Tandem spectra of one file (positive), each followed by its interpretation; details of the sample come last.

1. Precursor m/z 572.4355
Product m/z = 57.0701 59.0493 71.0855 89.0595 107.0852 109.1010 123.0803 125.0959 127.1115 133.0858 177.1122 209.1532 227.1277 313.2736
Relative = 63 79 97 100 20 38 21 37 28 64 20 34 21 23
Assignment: Best ion formula, uncertain: C28H62NO10+. Retention 6.5 min.
Fragment ions: m/z 57.0701 C4H9+ | m/z 59.0493 C3H7O+ | m/z 71.0855 C5H11+ | m/z 89.0595 C4H9O2+ | m/z 107.0852 C8H11+ | m/z 109.1010 C8H13+ | m/z 123.0803 C8H11O+ | m/z 125.0959 C8H13O+ | m/z 127.1115 C8H15O+ | m/z 133.0858 C6H13O3+ | m/z 177.1122 C8H17O4+ | m/z 209.1532 C13H21O2+ | m/z 227.1277 C12H19O4+ | m/z 313.2736 C19H37O3+
Possible structures for C28H58O10 [M+NH4]+ (probability): CCCCCCCCCCOCCOCCOCCOCCOCCOCCOCCOCCOCCO: 38% | other: 62%

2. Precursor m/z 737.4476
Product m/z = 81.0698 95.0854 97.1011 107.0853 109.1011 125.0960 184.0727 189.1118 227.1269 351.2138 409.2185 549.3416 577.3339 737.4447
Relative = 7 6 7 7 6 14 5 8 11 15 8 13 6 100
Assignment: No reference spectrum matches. Formula: undetermined. Fragments with one fitting formula: 125.0960 C8H13O+, 109.1011 C8H13+, 107.0853 C8H11+, 97.1011 C7H13+, 95.0854 C7H11+, 81.0698 C6H9+. Retention 6.4 min.

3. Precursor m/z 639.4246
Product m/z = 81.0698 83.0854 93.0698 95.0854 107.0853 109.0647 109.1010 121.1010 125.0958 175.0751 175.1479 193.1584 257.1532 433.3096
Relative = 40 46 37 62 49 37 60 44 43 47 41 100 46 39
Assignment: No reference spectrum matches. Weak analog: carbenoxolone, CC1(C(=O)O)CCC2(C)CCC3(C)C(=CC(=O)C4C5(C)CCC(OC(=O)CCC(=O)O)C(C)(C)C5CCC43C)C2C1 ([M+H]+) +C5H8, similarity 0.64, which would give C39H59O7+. Tentative formulas, best first: C39H59O7+ 0.77. Top candidate: [M+H]+ of C39H58O7. Under C39H59O7+: peaks explained: 433.3096 C30H41O2+, 257.1532 C17H21O2+, 193.1584 C13H21O+, 175.1479 C13H19+, 175.0751 C11H11O2+, 125.0958 C8H13O+, 121.1010 C9H13+, 109.1010 C8H13+, 109.0647 C7H9O+, 107.0853 C8H11+, 95.0854 C7H11+, 93.0698 C7H9+, 83.0854 C6H11+, 81.0698 C6H9+. Retention 6.3 min.

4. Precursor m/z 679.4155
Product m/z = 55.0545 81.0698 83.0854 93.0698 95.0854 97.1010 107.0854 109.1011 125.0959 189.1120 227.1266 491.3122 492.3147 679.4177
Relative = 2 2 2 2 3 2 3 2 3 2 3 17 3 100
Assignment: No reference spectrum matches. Tentative formulas, best first: C36H59N2O10+ 0.25. Fragments with one fitting formula: 125.0959 C8H13O+, 109.1011 C8H13+, 107.0854 C8H11+, 97.1010 C7H13+, 95.0854 C7H11+, 93.0698 C7H9+, 83.0854 C6H11+, 81.0698 C6H9+, 55.0545 C4H7+. Retention 6.3 min.

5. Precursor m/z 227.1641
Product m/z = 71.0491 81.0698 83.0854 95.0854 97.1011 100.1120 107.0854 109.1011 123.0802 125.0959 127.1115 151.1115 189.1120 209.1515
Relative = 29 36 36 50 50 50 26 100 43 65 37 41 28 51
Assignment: Ion C13H23O3+, likely [M+H]+ of C13H22O3; structure open. Retention 6.5 min.
Fragment ions: m/z 71.0491 C4H7O+ | m/z 81.0698 C6H9+ | m/z 83.0854 C6H11+ | m/z 95.0854 C7H11+ | m/z 97.1011 C7H13+ | m/z 107.0854 C8H11+ | m/z 109.1011 C8H13+ | m/z 123.0802 C8H11O+ | m/z 125.0959 C8H13O+ | m/z 127.1115 C8H15O+ | m/z 151.1115 C10H15O+ (C3H8O2 lost)

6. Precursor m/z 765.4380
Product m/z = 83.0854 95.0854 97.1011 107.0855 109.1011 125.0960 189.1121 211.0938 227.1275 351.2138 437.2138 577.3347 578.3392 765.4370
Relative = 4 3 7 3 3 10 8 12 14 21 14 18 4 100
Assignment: Ion C39H66NaO13+, likely [M+Na]+ of C39H66O13; structure open. Retention 6.4 min.
Fragment ions: m/z 83.0854 C6H11+ | m/z 95.0854 C7H11+ | m/z 97.1011 C7H13+ | m/z 107.0855 C8H11+ | m/z 109.1011 C8H13+ | m/z 125.0960 C8H13O+ | m/z 189.1121 C9H17O4+ | m/z 211.0938 C9H16NaO4+ | m/z 227.1275 C12H19O4+ | m/z 351.2138 C18H32NaO5+ | m/z 437.2138 C21H34NaO8+ | m/z 765.4370 C39H66NaO13+ (precursor)

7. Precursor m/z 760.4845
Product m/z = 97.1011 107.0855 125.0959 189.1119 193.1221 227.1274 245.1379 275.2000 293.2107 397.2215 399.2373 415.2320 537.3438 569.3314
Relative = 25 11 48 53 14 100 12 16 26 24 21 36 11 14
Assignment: Ion C39H70NO13+, likely [M+NH4]+ of C39H66O13; structure open. Retention 6.4 min.
Fragment ions: m/z 97.1011 C7H13+ | m/z 107.0855 C8H11+ | m/z 125.0959 C8H13O+ | m/z 189.1119 C9H17O4+ | m/z 193.1221 C12H17O2+ | m/z 227.1274 C12H19O4+ | m/z 245.1379 C12H21O5+ | m/z 275.2000 C18H27O2+ | m/z 293.2107 C18H29O3+ | m/z 397.2215 C21H33O7+ | m/z 399.2373 C21H35O7+ | m/z 415.2320 C21H35O8+ | m/z 569.3314 C30H49O10+

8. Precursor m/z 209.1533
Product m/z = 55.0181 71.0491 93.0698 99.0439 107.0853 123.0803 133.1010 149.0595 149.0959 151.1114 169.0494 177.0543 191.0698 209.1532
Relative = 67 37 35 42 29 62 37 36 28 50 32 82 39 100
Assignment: Ion C13H21O2+, likely [M+H]+ of C13H20O2; structure open. Retention 6.5 min.
Fragment ions: m/z 55.0181 C3H3O+ | m/z 71.0491 C4H7O+ | m/z 93.0698 C7H9+ | m/z 99.0439 C5H7O2+ | m/z 107.0853 C8H11+ | m/z 123.0803 C8H11O+ (C5H10O lost) | m/z 133.1010 C10H13+ (C3H8O2 lost) | m/z 149.0959 C10H13O+ (C3H8O lost) | m/z 151.1114 C10H15O+ (C3H6O lost) | m/z 209.1532 C13H21O2+ (precursor)

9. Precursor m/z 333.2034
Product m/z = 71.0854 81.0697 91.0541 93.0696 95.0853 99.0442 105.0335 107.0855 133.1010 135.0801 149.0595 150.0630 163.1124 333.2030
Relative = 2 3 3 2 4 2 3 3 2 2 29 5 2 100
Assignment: Ion C18H30NaO4+, likely [M+Na]+ of C18H30O4; structure open. Retention 6.4 min.
Fragment ions: m/z 71.0854 C5H11+ | m/z 81.0697 C6H9+ | m/z 91.0541 C7H7+ | m/z 93.0696 C7H9+ | m/z 95.0853 C7H11+ | m/z 99.0442 C5H7O2+ | m/z 105.0335 C7H5O+ | m/z 107.0855 C8H11+ | m/z 133.1010 C10H13+ | m/z 135.0801 C9H11O+ | m/z 149.0595 C9H9O2+ | m/z 163.1124 C11H15O+ | m/z 333.2030 C18H30NaO4+ (precursor)

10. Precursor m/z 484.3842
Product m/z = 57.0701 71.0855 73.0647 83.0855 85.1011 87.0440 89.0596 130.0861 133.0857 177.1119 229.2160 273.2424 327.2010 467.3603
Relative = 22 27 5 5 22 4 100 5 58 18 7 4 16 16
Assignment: Tentatively CCCCCCCCCCOCCOCCOCCOCCOCCOCCOCCO or a related isomer (C24H50O8, [M+NH4]+). Likely class: Organooxygen compounds. Retention 6.5 min.
Fragment ions: m/z 57.0701 C4H9+ | m/z 71.0855 C5H11+ | m/z 73.0647 C4H9O+ | m/z 83.0855 C6H11+ | m/z 85.1011 C6H13+ | m/z 87.0440 C4H7O2+ | m/z 89.0596 C4H9O2+ | m/z 133.0857 C6H13O3+ | m/z 177.1119 C8H17O4+ | m/z 229.2160 C14H29O2+ | m/z 327.2010 C14H31O8+
Possible structures for C24H50O8 [M+NH4]+ (probability): CCCCCCCCCCOCCOCCOCCOCCOCCOCCOCCO: 67% | other: 33%

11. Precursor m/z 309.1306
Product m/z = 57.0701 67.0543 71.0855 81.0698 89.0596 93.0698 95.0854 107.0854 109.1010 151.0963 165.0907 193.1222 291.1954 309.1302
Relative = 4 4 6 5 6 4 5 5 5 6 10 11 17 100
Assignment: Best ion formula, uncertain: C14H22NaO6+. Another ion of the same compound would help confirm this. Retention 6.5 min.
Fragment ions: m/z 57.0701 C4H9+ | m/z 67.0543 C5H7+ | m/z 71.0855 C5H11+ | m/z 81.0698 C6H9+ | m/z 89.0596 C4H9O2+ | m/z 93.0698 C7H9+ | m/z 95.0854 C7H11+ | m/z 107.0854 C8H11+ | m/z 109.1010 C8H13+ | m/z 151.0963 C6H15O4+ | m/z 165.0907 C10H13O2+ | m/z 193.1222 C12H17O2+ | m/z 309.1302 C14H22NaO6+ (precursor)

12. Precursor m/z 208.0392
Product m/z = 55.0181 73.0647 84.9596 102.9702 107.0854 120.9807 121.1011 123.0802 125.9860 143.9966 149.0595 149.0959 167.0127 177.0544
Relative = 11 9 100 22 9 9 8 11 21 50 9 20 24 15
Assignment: Probably not a sample metabolite as such: calcium adduct ion, CaC7H10N3O2+. This scan alone may not settle the call. Retention 6.4 min.

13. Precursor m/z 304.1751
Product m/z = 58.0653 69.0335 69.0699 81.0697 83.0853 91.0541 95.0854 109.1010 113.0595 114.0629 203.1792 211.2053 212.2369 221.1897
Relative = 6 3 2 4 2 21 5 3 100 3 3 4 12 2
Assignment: Tentatively C=C(C)C(=O)OCCOCCOCCOC(=O)C(=C)C or a related isomer (C14H22O6, [M+NH4]+). Likely class: Carboxylic acids and derivatives. Retention 6.5 min.
Fragment ions: m/z 81.0697 C6H9+ | m/z 91.0541 C7H7+ | m/z 95.0854 C7H11+ | m/z 113.0595 C6H9O2+
Possible structures for C14H22O6 [M+NH4]+ (probability): C=C(C)C(=O)OCCOCCOCCOC(=O)C(=C)C: 46% | other: 54%

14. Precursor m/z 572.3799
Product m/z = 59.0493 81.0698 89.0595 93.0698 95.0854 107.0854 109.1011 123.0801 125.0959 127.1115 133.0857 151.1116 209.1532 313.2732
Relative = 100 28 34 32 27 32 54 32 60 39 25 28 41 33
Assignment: Best ion formula, uncertain: C30H54NO9+. Another ion of the same compound would help confirm this. Retention 6.4 min.
Fragment ions: m/z 59.0493 C3H7O+ | m/z 81.0698 C6H9+ | m/z 89.0595 C4H9O2+ | m/z 93.0698 C7H9+ | m/z 95.0854 C7H11+ | m/z 107.0854 C8H11+ | m/z 109.1011 C8H13+ | m/z 123.0801 C8H11O+ | m/z 125.0959 C8H13O+ | m/z 127.1115 C8H15O+ | m/z 133.0857 C6H13O3+ | m/z 151.1116 C10H15O+ | m/z 209.1532 C13H21O2+ | m/z 313.2732 C19H37O3+

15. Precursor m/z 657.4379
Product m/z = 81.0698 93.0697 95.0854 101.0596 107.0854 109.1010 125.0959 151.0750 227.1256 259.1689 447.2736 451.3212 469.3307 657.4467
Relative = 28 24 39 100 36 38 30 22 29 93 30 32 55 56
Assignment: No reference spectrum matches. Formula: undetermined. Fragments with one fitting formula: 125.0959 C8H13O+, 109.1010 C8H13+, 107.0854 C8H11+, 101.0596 C5H9O2+, 95.0854 C7H11+, 93.0697 C7H9+, 81.0698 C6H9+. Retention 6.3 min.

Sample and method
Source given for the study: built environment
Acquired on: Q Exactive
Sample metadata: material: metal surface swab; method: C18 positive ESI Q Exactive Plus; setting: teaching building; surface location: door_handle_labOrOffice; extract: 50% ethanol
Study: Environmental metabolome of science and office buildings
